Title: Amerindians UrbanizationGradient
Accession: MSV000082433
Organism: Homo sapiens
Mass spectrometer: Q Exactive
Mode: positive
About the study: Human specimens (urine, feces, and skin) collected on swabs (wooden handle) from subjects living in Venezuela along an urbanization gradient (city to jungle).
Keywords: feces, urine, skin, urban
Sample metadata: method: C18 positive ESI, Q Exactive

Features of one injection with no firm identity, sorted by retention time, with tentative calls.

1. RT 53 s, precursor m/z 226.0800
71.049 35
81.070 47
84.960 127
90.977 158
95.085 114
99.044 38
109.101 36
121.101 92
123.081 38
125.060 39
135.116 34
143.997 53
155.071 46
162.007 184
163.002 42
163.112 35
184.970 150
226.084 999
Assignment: Fragments with one fitting formula: 99.044 C5H7O2+, 71.049 C4H7O+. Formula: undetermined. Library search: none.

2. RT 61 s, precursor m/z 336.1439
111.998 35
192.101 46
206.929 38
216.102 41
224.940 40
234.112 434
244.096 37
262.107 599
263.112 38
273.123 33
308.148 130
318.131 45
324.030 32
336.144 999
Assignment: C17H22NO6+; most likely C17H21NO6 as [M+H]+. No structure assigned.
Peaks:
- 336.144 C17H22NO6+ (precursor)
- 308.148 C16H22NO5+ (CO lost)
- 262.107 C14H16NO4+ (C3H6O2 lost)
- 244.096 C14H14NO3+ (C3H8O3 lost)
- 234.112 C13H16NO3+
- 216.102 C13H14NO2+

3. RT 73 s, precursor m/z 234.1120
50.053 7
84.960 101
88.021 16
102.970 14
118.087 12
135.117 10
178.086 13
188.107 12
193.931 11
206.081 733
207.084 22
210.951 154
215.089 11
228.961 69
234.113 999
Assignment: Tentative composition C13H16NO3+.
Peaks:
- 234.113 C13H16NO3+ (precursor)
- 206.081 C11H12NO3+ (C2H4 lost)

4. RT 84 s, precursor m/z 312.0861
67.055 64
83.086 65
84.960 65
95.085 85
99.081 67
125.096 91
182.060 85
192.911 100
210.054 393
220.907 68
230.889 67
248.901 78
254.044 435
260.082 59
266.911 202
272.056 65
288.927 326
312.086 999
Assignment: Fragments with one fitting formula: 99.081 C6H11O+, 95.085 C7H11+, 83.086 C6H11+, 67.055 C5H7+. Formula: undetermined. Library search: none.

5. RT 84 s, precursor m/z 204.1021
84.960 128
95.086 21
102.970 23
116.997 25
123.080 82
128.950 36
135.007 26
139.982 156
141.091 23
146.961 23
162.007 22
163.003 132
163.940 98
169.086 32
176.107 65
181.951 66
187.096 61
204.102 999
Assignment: Tentative composition C12H14NO2+. Another ion of the same compound would help confirm this.

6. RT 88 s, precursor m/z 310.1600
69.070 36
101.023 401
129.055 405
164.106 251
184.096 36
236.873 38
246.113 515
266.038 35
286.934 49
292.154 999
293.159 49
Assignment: Fragments with one fitting formula: 129.055 C6H9O3+, 101.023 C4H5O3+. Formula: undetermined. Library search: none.

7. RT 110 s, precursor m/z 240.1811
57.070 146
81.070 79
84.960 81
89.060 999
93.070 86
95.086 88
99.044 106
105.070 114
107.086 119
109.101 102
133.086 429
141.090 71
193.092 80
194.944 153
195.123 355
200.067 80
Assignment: Tentatively 3,6,9,12-Tetraoxatetradecan-1-ol, CCOCCOCCOCCOCCO (C10H22O5, [M+NH4]+).
Peaks:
- 195.123 C8H19O5+ (C2H7N lost)
- 141.090 C8H13O2+ (C2H13NO3 lost)
- 109.101 C8H13+
- 107.086 C8H11+
- 105.070 C8H9+
- 99.044 C5H7O2+
- 95.086 C7H11+
- 93.070 C7H9+
- 89.060 C4H9O2+
- 81.070 C6H9+
- 57.070 C4H9+
Possible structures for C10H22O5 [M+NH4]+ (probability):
- 3,6,9,12-Tetraoxatetradecan-1-ol, CCOCCOCCOCCOCCO 0.69
- none of these 0.31

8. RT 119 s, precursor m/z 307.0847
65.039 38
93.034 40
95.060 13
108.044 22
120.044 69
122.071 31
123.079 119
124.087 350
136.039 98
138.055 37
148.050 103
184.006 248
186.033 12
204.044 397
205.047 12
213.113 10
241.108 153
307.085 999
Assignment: [M+H]+ of C13H14N4O3S, probably Cc1cc(C)nc(NS(=O)(=O)c2ccc(NC=O)cc2)n1.
Peaks:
- 307.085 C13H15N4O3S+ (precursor)
- 241.108 C13H13N4O+ (H2O2S lost)
- 204.044 C6H10N3O3S+
- 184.006 C7H6NO3S+ from *S(=O)(=O)c1ccc(NC=O)cc1
- 148.050 C7H6N3O+
- 138.055 C7H8NO2+
- 136.039 C7H6NO2+
- 124.087 C6H10N3+ from *Nc1nc(C)cc(C)n1
- 123.079 C6H9N3+•
- 122.071 C6H8N3+ from *Nc1nc(C)cc(C)n1
- 120.044 C7H6NO+ from *c1ccc(NC=O)cc1
- 108.044 C6H6NO+
- 93.034 C6H5O+
- 65.039 C5H5+
Possible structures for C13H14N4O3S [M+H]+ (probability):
- Cc1cc(C)nc(NS(=O)(=O)c2ccc(NC=O)cc2)n1 0.73
- none of these 0.27

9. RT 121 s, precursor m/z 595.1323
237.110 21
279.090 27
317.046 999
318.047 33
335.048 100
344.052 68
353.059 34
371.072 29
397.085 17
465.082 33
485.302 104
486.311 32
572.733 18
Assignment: Tentative formulas, best first: C30H24N2NaO10+ 0.11. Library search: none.

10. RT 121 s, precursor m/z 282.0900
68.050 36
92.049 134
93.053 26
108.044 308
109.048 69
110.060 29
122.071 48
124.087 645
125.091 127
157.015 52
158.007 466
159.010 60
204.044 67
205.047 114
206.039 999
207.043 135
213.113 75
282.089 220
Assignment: Tentative formulas, best first: C12H16N3O3S+ 0.52. If right, neutral C12H15N3O3S, [M+H]+. If C12H16N3O3S+: main product ions: 206.039 C9H8N3OS+, 204.044 C6H10N3O3S+, 124.087 C6H10N3+, 122.071 C6H8N3+, 108.044 C6H6NO+, 92.049 C6H6N+. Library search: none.

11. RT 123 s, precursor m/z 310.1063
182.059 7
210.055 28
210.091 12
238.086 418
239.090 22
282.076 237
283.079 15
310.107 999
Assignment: Tentative composition C18H16NO4+.
Peaks:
- 310.107 C18H16NO4+ (precursor)
- 282.076 C16H12NO4+ (C2H4 lost)
- 238.086 C15H12NO2+ (C3H4O2 lost)
- 210.055 C13H8NO2+

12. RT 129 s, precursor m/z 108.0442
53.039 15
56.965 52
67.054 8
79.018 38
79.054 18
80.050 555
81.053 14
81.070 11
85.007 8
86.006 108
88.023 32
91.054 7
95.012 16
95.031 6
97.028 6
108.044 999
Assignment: C6H6NO+; most likely C6H5NO as [M+H]+. No structure assigned.
Peaks:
- 108.044 C6H6NO+ (precursor)
- 80.050 C5H6N+ (CO lost)
- 79.018 C5H3O+ (CH3N lost)

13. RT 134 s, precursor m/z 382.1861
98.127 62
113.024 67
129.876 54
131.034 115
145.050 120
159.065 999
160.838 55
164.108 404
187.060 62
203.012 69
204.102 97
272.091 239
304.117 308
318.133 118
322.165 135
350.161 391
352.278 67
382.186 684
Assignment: Tentative composition C19H28NO7+. A better scan would help confirm this.
Peaks:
- 382.186 C19H28NO7+ (precursor)
- 350.161 C18H24NO6+ (CH4O lost)
- 322.165 C17H24NO5+ (C2H4O2 lost)
- 318.133 C17H20NO5+ (C2H8O2 lost)
- 304.117 C16H18NO5+ (C3H10O2 lost)
- 204.102 C12H14NO2+
- 187.060 C8H11O5+
- 164.108 C10H14NO+
- 159.065 C7H11O4+
- 145.050 C6H9O4+
- 131.034 C5H7O4+
- 113.024 C5H5O3+

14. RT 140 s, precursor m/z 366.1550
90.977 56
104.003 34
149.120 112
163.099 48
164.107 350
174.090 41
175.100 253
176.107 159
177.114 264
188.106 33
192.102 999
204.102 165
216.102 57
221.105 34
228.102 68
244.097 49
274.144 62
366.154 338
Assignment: Tentative composition C18H24NO7+.
Peaks:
- 366.154 C18H24NO7+ (precursor)
- 274.144 C16H20NO3+ (C2H4O4 lost)
- 244.097 C14H14NO3+
- 228.102 C14H14NO2+
- 216.102 C13H14NO2+
- 204.102 C12H14NO2+
- 192.102 C11H14NO2+
- 177.114 C11H15NO+•
- 176.107 C11H14NO+
- 175.100 C11H13NO+•
- 164.107 C10H14NO+
- 149.120 C10H15N+•

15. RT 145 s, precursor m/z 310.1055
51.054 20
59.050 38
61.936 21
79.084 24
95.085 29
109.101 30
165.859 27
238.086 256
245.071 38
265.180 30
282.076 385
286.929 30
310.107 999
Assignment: Tentative composition C18H16NO4+.
Peaks:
- 310.107 C18H16NO4+ (precursor)
- 282.076 C16H12NO4+ (C2H4 lost)
- 238.086 C15H12NO2+ (C3H4O2 lost)
- 59.050 C3H7O+
Possible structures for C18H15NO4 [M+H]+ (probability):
- ethyl 4-(1,3-dioxo-4H-isoquinolin-2-yl)benzoate, CCOC(=O)c1ccc(N2C(=O)Cc3ccccc3C2=O)cc1 0.29
- none of these 0.71

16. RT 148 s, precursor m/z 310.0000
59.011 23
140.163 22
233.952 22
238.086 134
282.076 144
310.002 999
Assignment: Tentative composition C10H10ClN3NaO3S+. Another ion of the same compound would help confirm this.

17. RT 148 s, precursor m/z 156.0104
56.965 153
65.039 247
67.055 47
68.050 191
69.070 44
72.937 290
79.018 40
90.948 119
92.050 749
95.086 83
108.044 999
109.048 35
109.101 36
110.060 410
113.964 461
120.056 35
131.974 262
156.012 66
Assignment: C6H6NO2S+; most likely C6H5NO2S as [M+H]+. No structure assigned.
Peaks:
- 156.012 C6H6NO2S+ (precursor)
- 113.964 C3NO2S+ (C3H6 lost)
- 108.044 C6H6NO+ (OS lost)
- 92.050 C6H6N+ (O2S lost)
- 68.050 C4H6N+ (C2O2S lost)
- 65.039 C5H5+ (CHNO2S lost)

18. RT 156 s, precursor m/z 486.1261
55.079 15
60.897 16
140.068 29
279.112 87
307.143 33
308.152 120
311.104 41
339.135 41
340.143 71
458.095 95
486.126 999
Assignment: Neutral losses: C2H4 to 458.095. Tentative formulas, best first: C24H21N3NaO7+ 0.10. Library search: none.

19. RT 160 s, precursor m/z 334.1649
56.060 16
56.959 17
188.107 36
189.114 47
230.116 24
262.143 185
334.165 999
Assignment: C18H24NO5+; most likely C18H23NO5 as [M+H]+. No structure assigned.
Peaks:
- 334.165 C18H24NO5+ (precursor)
- 262.143 C15H20NO3+ (C3H4O2 lost)
- 189.114 C12H15NO+•
- 188.107 C12H14NO+

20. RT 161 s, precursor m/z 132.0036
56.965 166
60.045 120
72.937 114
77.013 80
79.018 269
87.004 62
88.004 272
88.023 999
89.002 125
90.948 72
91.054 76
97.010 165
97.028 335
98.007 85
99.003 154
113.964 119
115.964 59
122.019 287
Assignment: Formula: undetermined. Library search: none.

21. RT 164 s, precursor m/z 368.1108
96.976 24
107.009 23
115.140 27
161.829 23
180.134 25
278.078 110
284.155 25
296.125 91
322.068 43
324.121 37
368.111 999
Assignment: Neutral losses: CO2 to 324.121, C2H6O to 322.068. Formula: undetermined. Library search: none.

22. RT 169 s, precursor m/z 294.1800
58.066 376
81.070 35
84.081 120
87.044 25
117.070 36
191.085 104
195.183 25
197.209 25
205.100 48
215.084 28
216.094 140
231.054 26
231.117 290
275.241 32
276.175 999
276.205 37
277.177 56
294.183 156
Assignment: Fragments with one fitting formula: 84.081 C5H10N+, 58.066 C3H8N+. Formula: undetermined. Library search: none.

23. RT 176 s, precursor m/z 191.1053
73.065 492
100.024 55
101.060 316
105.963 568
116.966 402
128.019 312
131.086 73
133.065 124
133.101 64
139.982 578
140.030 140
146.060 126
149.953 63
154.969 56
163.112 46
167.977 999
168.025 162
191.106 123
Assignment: Ion formula C12H15O2+; adduct and structure open. A better scan would help confirm this. Some main peaks are unassigned, so the spectrum may be mixed.

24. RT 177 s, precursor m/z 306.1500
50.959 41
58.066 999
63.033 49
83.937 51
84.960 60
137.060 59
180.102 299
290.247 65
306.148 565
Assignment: Tentative composition C20H20NO2+. Another ion of the same compound would help confirm this.
Peaks:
- 306.148 C20H20NO2+ (precursor)
- 180.102 C10H14NO2+
- 137.060 C8H9O2+
- 58.066 C3H8N+

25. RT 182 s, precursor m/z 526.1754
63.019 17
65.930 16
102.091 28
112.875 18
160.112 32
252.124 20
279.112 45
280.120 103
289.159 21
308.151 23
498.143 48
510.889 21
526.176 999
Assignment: Neutral losses: C2H4 to 498.143. Fragments with one fitting formula: 160.112 C11H14N+. Formula: undetermined. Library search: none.
